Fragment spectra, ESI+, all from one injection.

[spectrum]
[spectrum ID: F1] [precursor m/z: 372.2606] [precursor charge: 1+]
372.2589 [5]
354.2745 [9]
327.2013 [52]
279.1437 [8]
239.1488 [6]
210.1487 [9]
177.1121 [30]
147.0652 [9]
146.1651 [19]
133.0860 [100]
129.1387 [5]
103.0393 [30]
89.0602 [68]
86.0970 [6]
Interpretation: Fragments: 327.2013 C14H31O8+, 133.0860 C6H13O3+, 103.0393 C4H7O3+, 89.0602 C4H9O2+. Likely formula C16H34O8 ([M+NH4]+, ion C16H38NO8+). Estimated probability 0.83. RT = 419 s.
Chance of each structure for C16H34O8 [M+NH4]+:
CCOCCOCCOCCOCCOCCOCCOCCO: 0.30
CCC(O)COCCOCCOCCOCCOCCOCCO: 0.05
none of these: 0.65

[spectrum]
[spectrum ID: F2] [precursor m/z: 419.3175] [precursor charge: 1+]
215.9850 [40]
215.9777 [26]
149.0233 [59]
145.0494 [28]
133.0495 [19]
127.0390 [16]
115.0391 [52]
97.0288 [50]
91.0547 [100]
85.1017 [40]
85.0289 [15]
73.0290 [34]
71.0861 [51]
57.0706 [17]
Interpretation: Candidate ion formulas, none certain: C26H43O4+, score 0.31. Fragments with one fitting formula: 115.0391 C5H7O3+, 97.0288 C5H5O2+, 91.0547 C7H7+, 85.1017 C6H13+, 85.0289 C4H5O2+, 73.0290 C3H5O2+, 71.0861 C5H11+, 57.0706 C4H9+. Possible markers: 91.0547 (benzyl or tropylium). RT = 420 s

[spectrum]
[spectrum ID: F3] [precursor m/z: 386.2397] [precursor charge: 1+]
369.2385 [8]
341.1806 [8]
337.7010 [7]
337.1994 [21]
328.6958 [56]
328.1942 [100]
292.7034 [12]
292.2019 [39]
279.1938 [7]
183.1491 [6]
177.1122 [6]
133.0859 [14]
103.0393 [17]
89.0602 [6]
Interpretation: Fragments with one fitting formula: 103.0393 C4H7O3+, 89.0602 C4H9O2+. RT = 422 s

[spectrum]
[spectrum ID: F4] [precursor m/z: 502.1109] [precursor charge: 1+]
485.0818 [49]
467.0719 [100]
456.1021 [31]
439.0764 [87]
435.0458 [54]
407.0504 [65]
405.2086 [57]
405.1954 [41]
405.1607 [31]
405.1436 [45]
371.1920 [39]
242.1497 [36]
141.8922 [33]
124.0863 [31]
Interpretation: Candidate ion formulas, none certain: C23H24N3O6S2+, score 0.66. If right, neutral C23H23N3O6S2, [M+H]+. If C23H24N3O6S2+: main product ions: 485.0818 C23H21N2O6S2+, 467.0719 C23H19N2O5S2+, 439.0764 C22H19N2O4S2+, 435.0458 C22H15N2O4S2+, 405.1436 C23H21N2O5+, 124.0863 C6H10N3+. RT = 422 s

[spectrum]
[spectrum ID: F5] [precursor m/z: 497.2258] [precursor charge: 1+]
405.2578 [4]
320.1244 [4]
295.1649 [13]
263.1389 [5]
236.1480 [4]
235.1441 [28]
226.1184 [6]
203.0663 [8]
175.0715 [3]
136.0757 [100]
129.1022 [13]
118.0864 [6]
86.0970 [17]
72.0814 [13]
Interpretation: Fragments with one fitting formula: 118.0864 C5H12NO2+, 86.0970 C5H12N+, 72.0814 C4H10N+. Possible markers: 86.0970 (leucine or isoleucine immonium). RT = 422 s

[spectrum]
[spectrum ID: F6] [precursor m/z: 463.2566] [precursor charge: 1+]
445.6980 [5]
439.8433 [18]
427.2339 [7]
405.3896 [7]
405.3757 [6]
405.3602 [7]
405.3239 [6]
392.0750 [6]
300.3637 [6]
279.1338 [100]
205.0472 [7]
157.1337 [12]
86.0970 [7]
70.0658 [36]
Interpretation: Tentative composition C23H35N4O6+. Estimated probability 0.79. RT = 422 s.
Chance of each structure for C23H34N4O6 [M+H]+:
CCC(C)C(NC(=O)C(C)N)C(=O)N1CCCC1C(=O)NC(Cc1ccc(O)cc1)C(=O)O (in silico): 0.09
CC(C)CC(NC(=O)C(C)N)C(=O)N1CCCC1C(=O)NC(Cc1ccc(O)cc1)C(=O)O (in silico): 0.04
CC(C)CC(N)C(=O)NC(C)C(=O)N1CCCC1C(=O)NC(Cc1ccc(O)cc1)C(=O)O (in silico): 0.03
CCC(C)C(N)C(=O)NC(C)C(=O)N1CCCC1C(=O)NC(Cc1ccc(O)cc1)C(=O)O (in silico): 0.03
none of these: 0.81

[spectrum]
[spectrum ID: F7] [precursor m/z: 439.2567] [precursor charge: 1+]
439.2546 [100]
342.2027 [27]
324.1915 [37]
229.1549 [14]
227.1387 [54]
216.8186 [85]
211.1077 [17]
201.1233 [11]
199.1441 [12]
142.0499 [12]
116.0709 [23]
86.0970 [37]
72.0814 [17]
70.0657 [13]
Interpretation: Fragments with one fitting formula: 142.0499 C6H8NO3+, 116.0709 C5H10NO2+, 86.0970 C5H12N+, 72.0814 C4H10N+, 70.0657 C4H8N+. Possible markers: 86.0970 (leucine or isoleucine immonium). RT = 423 s

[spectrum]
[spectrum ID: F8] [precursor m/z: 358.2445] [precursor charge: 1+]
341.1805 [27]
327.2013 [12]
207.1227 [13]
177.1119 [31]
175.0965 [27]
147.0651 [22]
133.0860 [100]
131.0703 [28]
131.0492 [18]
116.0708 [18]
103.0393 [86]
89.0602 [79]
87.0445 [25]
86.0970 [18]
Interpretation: Tentative composition C15H36NO8+. Estimated probability 0.61. RT = 423 s

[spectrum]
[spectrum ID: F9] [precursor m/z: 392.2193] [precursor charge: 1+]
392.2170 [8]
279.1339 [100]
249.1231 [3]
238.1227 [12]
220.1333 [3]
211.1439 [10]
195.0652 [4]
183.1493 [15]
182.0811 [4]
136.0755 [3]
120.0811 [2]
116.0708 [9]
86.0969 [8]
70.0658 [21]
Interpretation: Tentatively Ile-Pro-Tyr, CCC(C)C(N)C(=O)N1CCCC1C(=O)NC(Cc1ccc(O)cc1)C(=O)O or a related isomer (C20H29N3O5, [M+H]+). Estimated probability 0.52. RT = 424 s.
Chance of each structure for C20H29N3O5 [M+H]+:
Ile-Pro-Tyr, CCC(C)C(N)C(=O)N1CCCC1C(=O)NC(Cc1ccc(O)cc1)C(=O)O: 0.10
Leu-Pro-Tyr, CC(C)CC(N)C(=O)N1CCCC1C(=O)NC(Cc1ccc(O)cc1)C(=O)O: 0.04
none of these: 0.86

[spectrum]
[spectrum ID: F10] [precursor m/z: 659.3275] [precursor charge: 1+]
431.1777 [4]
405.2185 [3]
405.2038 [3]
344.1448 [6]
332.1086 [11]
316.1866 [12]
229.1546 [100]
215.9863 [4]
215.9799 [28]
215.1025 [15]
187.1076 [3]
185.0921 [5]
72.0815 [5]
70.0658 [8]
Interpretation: Fragments with one fitting formula: 72.0815 C4H10N+, 70.0658 C4H8N+. RT = 426 s

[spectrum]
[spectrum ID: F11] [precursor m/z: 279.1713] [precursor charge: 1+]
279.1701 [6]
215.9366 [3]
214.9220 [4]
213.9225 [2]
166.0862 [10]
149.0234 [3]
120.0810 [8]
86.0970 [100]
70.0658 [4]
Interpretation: Tentatively H-Leu-Phe-OH, CC(C)CC(N)C(=O)NC(Cc1ccccc1)C(=O)O or a related isomer (C15H22N2O3, [M+H]+). Estimated probability 0.51. RT = 426 s.
Chance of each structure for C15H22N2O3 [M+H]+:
H-Leu-Phe-OH, CC(C)CC(N)C(=O)NC(Cc1ccccc1)C(=O)O: 0.51
H-Ile-Phe, CCC(C)C(N)C(=O)NC(Cc1ccccc1)C(=O)O: 0.06
none of these: 0.43

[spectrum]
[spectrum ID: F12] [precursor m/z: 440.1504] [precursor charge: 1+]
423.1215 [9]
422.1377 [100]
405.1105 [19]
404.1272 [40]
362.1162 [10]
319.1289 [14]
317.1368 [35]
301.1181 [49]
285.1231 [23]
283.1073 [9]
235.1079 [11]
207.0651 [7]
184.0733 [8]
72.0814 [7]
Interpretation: Likely formula C19H25N3O7S ([M+H]+, ion C19H26N3O7S+). Estimated probability 0.79. RT = 426 s

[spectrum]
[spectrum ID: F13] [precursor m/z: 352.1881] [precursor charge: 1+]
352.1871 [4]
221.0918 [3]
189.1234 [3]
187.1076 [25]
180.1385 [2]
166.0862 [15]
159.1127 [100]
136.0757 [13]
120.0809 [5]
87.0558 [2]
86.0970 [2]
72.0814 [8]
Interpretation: Tentatively Val-Ser-Phe, CC(C)C(N)C(=O)NC(CO)C(=O)NC(Cc1ccccc1)C(=O)O or a related isomer (C17H25N3O5, [M+H]+). Estimated probability 0.66. RT = 427 s.
Chance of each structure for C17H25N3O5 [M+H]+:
Val-Ser-Phe, CC(C)C(N)C(=O)NC(CO)C(=O)NC(Cc1ccccc1)C(=O)O: 0.66
Ser-Val-Phe, CC(C)C(NC(=O)C(N)CO)C(=O)NC(Cc1ccccc1)C(=O)O: 0.04
none of these: 0.30

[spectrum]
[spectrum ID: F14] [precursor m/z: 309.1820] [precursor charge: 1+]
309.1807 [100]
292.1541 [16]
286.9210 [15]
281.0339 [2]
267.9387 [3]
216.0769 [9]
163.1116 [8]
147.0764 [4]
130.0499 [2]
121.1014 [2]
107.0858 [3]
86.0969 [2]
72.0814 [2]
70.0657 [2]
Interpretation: Fragments with one fitting formula: 147.0764 C5H11N2O3+, 130.0499 C5H8NO3+, 121.1014 C9H13+, 107.0858 C8H11+, 86.0969 C5H12N+, 72.0814 C4H10N+, 70.0657 C4H8N+. RT = 427 s

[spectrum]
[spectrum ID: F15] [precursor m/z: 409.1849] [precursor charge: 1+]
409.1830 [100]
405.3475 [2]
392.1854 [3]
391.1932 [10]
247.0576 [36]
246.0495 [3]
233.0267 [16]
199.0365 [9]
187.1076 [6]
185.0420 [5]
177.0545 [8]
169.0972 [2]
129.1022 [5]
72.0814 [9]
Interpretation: Fragments with one fitting formula: 72.0814 C4H10N+. RT = 427 s

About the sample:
Sample origin: Euploea core
Instrument: Q Exactive
Study design: Untargeted metabolomics of a gut segment (midgut, MG1) from the butterfly Euploea core.
Study: Euploeacore ECMG1gutsegment untargeted mzxml
Accession: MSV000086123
